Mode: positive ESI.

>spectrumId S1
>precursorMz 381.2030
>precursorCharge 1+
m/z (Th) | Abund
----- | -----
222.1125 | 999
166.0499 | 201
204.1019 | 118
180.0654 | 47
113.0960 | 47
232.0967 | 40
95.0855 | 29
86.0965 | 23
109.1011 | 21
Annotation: Composition C22H30NaO4+; not identified further. This ion alone may not settle the call. Much of the strong signal is not assigned to this ion. Retention 253 s.

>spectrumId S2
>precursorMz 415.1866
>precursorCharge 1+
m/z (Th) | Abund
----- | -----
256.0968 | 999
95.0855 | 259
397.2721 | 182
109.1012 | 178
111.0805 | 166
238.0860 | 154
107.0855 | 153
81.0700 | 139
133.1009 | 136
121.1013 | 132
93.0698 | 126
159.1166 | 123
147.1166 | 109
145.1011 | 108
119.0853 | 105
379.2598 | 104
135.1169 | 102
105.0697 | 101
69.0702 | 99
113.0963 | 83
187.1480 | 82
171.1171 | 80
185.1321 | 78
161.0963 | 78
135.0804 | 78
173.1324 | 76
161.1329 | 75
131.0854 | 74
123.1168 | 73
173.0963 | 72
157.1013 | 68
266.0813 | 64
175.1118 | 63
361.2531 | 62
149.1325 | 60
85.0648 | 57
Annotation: Formula candidates: C22H27N2O6+ (score 0.62, explains 91%). Top candidate: [M+H]+ of C22H26N2O6. Low-mass fragments fit 111.0805 C7H11O+, 109.1012 C8H13+, 107.0855 C8H11+, 95.0855 C7H11+, 81.0700 C6H9+. Retention 264 s.

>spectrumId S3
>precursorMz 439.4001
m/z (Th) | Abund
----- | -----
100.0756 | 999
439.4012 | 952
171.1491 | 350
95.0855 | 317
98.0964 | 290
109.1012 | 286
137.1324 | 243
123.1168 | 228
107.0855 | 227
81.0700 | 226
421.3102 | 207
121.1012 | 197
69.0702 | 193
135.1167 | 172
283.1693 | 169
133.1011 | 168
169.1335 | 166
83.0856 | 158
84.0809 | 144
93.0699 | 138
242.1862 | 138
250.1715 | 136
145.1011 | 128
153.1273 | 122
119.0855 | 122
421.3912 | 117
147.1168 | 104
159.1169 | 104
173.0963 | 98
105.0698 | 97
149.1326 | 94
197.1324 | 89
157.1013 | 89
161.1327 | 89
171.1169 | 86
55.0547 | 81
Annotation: Formula candidates: C25H51N4O2+ (score 0.30, explains 91%). Low-mass fragments fit 171.1491 C9H19N2O+, 109.1012 C8H13+, 100.0756 C5H10NO+, 98.0964 C6H12N+, 95.0855 C7H11+. Retention 267 s.

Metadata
Source given for the study: environmental samples
MS platform: Q Exactive
Study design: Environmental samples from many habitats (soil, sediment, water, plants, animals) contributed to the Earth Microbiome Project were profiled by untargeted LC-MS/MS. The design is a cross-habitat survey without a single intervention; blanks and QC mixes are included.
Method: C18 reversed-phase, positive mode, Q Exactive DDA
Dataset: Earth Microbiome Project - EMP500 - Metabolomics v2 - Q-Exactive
